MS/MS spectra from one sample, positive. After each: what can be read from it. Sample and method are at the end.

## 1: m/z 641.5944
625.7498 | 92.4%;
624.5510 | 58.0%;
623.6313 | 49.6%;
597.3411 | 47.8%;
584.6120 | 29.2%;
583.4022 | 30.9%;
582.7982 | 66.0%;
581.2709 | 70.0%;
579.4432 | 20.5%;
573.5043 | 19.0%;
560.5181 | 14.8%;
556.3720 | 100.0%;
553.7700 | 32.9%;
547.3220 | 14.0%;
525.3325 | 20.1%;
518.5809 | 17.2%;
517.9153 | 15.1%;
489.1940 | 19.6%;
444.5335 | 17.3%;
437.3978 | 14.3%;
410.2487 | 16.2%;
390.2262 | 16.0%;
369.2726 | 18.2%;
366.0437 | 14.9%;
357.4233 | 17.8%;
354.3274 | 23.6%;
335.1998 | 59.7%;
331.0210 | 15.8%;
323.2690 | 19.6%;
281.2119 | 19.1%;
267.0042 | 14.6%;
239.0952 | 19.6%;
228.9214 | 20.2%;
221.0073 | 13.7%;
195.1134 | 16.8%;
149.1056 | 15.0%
Ion formula C40H78N2NaO2+; adduct and structure open. Another ion of the same compound would help confirm this. Much of the strong signal is not assigned to this ion. RT = 1812 s

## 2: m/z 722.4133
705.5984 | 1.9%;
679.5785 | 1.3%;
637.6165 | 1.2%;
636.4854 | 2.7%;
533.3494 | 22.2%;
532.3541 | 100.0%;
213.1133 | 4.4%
Tentatively Antioxidant TH-1790, Cc1cc(C(C)(C)C)c(O)c(C)c1Cn1c(=O)n(Cc2c(C)cc(C(C)(C)C)c(O)c2C)c(=O)n(Cc2c(C)cc(C(C)(C)C)c(O)c2C)c1=O (C42H57N3O6, [M+Na]+). Class: Benzene and substituted derivatives. This scan alone may not settle the call. RT = 1813 s.
Chance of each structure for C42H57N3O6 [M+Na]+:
Antioxidant TH-1790, Cc1cc(C(C)(C)C)c(O)c(C)c1Cn1c(=O)n(Cc2c(C)cc(C(C)(C)C)c(O)c2C)c(=O)n(Cc2c(C)cc(C(C)(C)C)c(O)c2C)c1=O 53%
CCc1cc(Cn2c(=O)n(Cc3cc(CC)c(O)c(C(C)(C)C)c3)c(=O)n(Cc3cc(CC)c(O)c(C(C)(C)C)c3)c2=O)cc(C(C)(C)C)c1O 3%
CC(C)c1cc(Cn2c(=O)n(Cc3cc(C(C)C)c(O)c(C(C)C)c3)c(=O)n(Cc3cc(C(C)C)c(O)c(C(C)C)c3)c2=O)cc(C(C)C)c1O 3%
none of these 41%
Annotated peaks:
533.3494 C35H46N2NaO+ (loss of C7H11NO5)

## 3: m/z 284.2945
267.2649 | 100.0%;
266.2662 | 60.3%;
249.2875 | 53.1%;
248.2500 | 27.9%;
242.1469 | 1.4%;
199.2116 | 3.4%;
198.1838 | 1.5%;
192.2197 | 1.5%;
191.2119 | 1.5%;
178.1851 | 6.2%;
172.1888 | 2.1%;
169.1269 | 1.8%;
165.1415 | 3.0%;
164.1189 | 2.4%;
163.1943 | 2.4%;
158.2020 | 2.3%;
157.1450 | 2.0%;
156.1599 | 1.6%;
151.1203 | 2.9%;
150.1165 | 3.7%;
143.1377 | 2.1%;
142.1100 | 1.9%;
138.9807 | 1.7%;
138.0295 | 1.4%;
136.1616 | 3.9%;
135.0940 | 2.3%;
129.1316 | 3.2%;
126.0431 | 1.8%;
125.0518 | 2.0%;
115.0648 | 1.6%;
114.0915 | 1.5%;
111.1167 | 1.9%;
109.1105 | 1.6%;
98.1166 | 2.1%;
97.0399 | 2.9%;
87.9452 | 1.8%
Tentative composition C18H38NO+. This scan alone may not settle the call. RT = 1816 s

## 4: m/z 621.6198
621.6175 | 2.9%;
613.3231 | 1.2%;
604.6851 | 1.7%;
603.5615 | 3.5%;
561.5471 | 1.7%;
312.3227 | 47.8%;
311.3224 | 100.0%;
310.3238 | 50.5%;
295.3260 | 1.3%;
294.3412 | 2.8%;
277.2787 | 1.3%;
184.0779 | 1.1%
Tentative composition C40H79N2O2+. What was isolated is the M+2 isotope of that ion. RT = 1820 s

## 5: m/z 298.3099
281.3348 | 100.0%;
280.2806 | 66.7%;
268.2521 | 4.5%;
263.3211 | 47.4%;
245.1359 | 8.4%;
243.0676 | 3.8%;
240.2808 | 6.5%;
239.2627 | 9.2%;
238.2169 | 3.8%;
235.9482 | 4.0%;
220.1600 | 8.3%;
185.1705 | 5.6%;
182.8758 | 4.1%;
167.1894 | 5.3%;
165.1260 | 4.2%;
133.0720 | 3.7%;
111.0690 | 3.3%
Tentative composition C19H40NO+. RT = 1827 s

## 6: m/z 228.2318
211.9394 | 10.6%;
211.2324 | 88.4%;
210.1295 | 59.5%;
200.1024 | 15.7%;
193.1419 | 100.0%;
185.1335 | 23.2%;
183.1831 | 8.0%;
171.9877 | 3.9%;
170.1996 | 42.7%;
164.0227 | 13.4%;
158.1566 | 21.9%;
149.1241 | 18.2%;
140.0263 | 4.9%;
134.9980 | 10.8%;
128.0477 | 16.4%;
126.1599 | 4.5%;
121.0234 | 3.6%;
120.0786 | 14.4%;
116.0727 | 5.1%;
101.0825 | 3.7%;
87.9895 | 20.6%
Tentative composition C14H30NO+. This scan alone may not settle the call. Much of the strong signal is not assigned to this ion. RT = 1829 s

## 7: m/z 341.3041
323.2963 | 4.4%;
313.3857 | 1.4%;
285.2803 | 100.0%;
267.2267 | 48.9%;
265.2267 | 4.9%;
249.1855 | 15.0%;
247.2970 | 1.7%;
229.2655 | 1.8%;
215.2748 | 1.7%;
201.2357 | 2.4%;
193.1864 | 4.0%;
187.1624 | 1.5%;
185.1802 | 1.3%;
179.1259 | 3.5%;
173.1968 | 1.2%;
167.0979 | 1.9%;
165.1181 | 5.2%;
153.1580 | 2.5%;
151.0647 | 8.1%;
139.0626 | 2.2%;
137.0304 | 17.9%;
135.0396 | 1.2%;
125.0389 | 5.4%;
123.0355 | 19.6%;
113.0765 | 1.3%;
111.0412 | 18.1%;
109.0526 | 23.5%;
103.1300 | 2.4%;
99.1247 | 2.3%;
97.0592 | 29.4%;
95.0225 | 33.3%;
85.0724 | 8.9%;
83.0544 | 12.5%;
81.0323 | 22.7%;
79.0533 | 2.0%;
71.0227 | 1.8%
Tentative composition C21H41O3+. This scan alone may not settle the call. Much of the strong signal is not assigned to this ion. RT = 1834 s

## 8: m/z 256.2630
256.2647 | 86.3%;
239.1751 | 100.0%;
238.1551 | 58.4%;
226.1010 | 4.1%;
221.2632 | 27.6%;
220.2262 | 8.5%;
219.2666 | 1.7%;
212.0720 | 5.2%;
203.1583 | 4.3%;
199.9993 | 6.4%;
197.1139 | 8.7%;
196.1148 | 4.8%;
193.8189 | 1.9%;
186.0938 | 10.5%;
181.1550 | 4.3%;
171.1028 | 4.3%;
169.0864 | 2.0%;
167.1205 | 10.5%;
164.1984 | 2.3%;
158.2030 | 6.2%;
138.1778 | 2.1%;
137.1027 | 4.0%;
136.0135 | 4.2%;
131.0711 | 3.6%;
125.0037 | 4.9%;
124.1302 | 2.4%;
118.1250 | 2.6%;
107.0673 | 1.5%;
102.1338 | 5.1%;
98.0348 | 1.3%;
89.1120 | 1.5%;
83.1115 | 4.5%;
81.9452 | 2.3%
Tentative composition C16H34NO+. This scan alone may not settle the call. Much of the strong signal is not assigned to this ion. RT = 1835 s

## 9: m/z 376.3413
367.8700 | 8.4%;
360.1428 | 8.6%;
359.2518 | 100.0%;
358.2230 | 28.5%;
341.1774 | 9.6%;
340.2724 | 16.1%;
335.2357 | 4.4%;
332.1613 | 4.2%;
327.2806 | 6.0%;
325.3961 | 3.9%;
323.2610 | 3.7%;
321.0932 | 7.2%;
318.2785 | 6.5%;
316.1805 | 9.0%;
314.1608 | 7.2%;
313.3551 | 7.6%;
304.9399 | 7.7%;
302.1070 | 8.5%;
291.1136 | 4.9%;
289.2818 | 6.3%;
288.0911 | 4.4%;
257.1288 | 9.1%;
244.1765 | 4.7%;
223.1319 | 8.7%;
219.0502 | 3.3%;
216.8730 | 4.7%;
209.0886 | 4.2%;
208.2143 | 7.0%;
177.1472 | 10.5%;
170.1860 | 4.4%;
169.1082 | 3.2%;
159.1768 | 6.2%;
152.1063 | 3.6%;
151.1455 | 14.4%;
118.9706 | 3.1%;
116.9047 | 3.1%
Tentative composition C21H46NO4+. This scan alone may not settle the call. Much of the strong signal is not assigned to this ion. RT = 1837 s

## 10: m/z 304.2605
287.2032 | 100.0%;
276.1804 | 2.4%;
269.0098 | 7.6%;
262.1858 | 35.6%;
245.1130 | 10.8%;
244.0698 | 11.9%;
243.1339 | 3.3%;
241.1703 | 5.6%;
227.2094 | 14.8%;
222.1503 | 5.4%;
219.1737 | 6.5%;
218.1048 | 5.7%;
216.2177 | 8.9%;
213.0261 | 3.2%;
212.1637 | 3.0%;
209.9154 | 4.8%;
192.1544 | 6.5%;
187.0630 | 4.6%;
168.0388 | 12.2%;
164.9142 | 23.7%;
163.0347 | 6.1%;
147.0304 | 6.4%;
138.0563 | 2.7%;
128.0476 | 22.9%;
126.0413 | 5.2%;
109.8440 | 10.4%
Ion formula C18H35NNaO+; adduct and structure open. Another ion of the same compound would help confirm this. Much of the strong signal is not assigned to this ion. RT = 1842 s

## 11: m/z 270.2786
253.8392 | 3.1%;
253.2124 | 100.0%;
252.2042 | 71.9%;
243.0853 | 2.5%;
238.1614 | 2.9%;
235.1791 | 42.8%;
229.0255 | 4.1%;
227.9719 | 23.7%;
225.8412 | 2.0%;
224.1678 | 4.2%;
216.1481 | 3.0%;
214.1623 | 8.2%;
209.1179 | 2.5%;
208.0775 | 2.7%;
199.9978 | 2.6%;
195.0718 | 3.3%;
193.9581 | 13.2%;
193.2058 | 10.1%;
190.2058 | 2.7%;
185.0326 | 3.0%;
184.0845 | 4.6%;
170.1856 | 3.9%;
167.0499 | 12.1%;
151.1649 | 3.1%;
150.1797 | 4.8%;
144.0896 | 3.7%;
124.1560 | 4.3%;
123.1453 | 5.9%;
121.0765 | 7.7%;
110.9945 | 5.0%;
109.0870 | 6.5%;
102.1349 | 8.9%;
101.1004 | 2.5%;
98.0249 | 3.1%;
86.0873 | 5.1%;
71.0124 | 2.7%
Tentative composition C17H36NO+. Much of the strong signal is not assigned to this ion. RT = 1844 s

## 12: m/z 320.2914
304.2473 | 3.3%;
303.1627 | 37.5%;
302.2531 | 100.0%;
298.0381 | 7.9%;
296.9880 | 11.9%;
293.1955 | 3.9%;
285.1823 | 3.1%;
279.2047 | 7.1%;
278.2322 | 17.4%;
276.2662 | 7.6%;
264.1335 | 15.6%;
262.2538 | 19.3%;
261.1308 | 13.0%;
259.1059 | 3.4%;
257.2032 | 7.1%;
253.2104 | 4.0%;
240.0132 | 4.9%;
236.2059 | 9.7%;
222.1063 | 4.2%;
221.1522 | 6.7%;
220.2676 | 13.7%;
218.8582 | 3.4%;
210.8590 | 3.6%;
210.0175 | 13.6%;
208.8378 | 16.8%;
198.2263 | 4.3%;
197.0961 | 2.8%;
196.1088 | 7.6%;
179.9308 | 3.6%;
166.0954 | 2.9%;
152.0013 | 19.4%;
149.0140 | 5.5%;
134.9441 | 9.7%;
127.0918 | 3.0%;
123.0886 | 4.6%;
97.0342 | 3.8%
Tentative composition C19H39NNaO+. Another ion of the same compound would help confirm this. Much of the strong signal is not assigned to this ion. RT = 1852 s

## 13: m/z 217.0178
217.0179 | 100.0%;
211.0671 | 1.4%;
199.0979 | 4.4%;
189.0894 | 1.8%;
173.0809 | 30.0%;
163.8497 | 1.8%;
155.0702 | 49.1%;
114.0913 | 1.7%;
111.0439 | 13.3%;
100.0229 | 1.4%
Fragments with one fitting formula: 111.0439 C6H7O2+. Formula: undetermined. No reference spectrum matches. RT = 1861 s

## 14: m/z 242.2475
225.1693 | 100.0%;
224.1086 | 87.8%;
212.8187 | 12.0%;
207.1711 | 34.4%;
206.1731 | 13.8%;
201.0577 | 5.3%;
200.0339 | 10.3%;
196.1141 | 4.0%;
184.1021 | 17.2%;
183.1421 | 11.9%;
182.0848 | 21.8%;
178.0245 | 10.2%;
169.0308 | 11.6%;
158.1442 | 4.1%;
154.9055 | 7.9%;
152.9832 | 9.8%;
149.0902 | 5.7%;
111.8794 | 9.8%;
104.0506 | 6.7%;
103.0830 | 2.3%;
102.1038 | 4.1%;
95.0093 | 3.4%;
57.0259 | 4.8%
Tentative composition C15H32NO+. This scan alone may not settle the call. Much of the strong signal is not assigned to this ion. RT = 1869 s

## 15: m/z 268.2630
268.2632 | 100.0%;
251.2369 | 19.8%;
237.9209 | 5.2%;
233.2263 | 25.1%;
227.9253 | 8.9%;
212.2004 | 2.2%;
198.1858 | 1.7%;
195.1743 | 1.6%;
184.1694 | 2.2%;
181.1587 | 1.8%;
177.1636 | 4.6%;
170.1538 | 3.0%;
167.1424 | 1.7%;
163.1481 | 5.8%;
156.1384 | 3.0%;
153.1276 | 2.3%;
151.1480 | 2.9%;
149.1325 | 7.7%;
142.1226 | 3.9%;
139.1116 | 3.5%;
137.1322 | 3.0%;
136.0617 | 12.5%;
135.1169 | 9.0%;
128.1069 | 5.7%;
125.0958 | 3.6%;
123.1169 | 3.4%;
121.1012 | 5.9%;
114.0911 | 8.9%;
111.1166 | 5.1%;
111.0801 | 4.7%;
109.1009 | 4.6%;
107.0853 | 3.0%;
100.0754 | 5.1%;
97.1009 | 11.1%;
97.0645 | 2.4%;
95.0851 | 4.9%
A weak lead: FA 17:1 amide, C17H33NO, [M+H]+. RT = 1869 s.
Annotated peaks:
95.0851 C7H11+ (loss of C10H23NO)
97.0645 C6H9O+ (loss of C11H25N)
97.1009 C7H13+ (loss of C10H21NO)
100.0754 C5H10NO+ (loss of C12H24)
107.0853 C8H11+ (loss of C9H23NO)
109.1009 C8H13+ (loss of C9H21NO)
111.0801 C7H11O+ (loss of C10H23N)
111.1166 C8H15+ (loss of C9H19NO)
114.0911 C6H12NO+ (loss of C11H22)
121.1012 C9H13+ (loss of C8H21NO)
123.1169 C9H15+ (loss of C8H19NO)
125.0958 C8H13O+ (loss of C9H21N)
128.1069 C7H14NO+ (loss of C10H20)
135.1169 C10H15+ (loss of C7H19NO)
137.1322 C10H17+ (loss of C7H17NO)
139.1116 C9H15O+ (loss of C8H19N)
142.1226 C8H16NO+ (loss of C9H18)
151.1480 C11H19+ (loss of C6H15NO)
153.1276 C10H17O+ (loss of C7H17N)
156.1384 C9H18NO+ (loss of C8H16)
167.1424 C11H19O+ (loss of C6H15N)
170.1538 C10H20NO+ (loss of C7H14)
181.1587 C12H21O+ (loss of C5H13N)
184.1694 C11H22NO+ (loss of C6H12)
195.1743 C13H23O+ (loss of C4H11N)
198.1858 C12H24NO+ (loss of C5H10)
212.2004 C13H26NO+ (loss of C4H8)
233.2263 C17H29+ (loss of H2O + NH3)
251.2369 C17H31O+ (loss of NH3)
268.2632 precursor

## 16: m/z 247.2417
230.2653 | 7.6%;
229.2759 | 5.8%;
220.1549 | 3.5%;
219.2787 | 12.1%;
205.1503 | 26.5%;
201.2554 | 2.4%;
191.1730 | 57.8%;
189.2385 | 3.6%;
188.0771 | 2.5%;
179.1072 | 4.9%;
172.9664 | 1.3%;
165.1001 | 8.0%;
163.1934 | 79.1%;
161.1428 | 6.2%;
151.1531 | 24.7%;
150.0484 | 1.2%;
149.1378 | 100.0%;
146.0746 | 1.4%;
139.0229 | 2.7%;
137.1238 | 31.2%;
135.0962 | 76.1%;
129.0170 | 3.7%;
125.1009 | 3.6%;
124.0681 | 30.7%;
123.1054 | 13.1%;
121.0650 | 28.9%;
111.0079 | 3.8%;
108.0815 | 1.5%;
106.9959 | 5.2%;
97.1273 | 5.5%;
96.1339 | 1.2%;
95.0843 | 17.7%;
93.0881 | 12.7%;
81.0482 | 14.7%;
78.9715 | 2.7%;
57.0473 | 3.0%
Ion formula C18H31+; adduct and structure open. This scan alone may not settle the call. Much of the strong signal is not assigned to this ion. RT = 1872 s

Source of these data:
Organism: Homo sapiens
MS platform: LTQ Orbitrap Velos
Study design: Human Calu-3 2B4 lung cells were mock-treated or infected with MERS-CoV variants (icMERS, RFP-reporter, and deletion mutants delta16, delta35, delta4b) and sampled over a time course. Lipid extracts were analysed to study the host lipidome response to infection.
This injection: material: Calu-3 2B4 cells; method: lipidomics, positive mode; treatment: icMERS-CoV infection; time: 3 hours
Study: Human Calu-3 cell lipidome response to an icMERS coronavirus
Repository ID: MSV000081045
